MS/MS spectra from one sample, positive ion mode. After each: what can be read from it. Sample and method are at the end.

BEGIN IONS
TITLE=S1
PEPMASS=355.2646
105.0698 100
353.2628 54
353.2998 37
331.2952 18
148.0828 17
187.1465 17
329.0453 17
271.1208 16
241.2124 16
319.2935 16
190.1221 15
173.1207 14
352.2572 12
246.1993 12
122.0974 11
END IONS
Tentative composition C22H36NaO2+. This ion alone may not settle the call. RT = 10.3 min

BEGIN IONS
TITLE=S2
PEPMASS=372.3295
372.3255 100 precursor
105.0696 25 C8H9+
122.0956 9 C8H12N+
287.2397 7 C20H31O+
205.1404 4
95.0894 4
172.1708 4 C10H22NO+
218.1491 4
223.1455 4
122.0534 4
102.0489 4
106.0777 4
130.0859 3
276.2370 3
369.1866 3
103.0503 3
370.3150 3
END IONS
Tentative composition C25H42NO+. RT = 10.6 min

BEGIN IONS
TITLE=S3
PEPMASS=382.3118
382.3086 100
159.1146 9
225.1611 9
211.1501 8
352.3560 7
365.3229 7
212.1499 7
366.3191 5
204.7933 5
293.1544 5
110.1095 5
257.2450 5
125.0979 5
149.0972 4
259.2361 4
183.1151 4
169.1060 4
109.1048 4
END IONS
Ion formula C24H41NNaO+; adduct and structure open. This ion alone may not settle the call. RT = 10.8 min

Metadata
Sample origin: Cyanobacteria
Instrument: maXis
Preparation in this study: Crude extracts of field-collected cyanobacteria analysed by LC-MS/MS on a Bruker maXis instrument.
Run details: method: maXis LC-MS/MS; material: field-collected marine cyanobacteria crude extract
Title: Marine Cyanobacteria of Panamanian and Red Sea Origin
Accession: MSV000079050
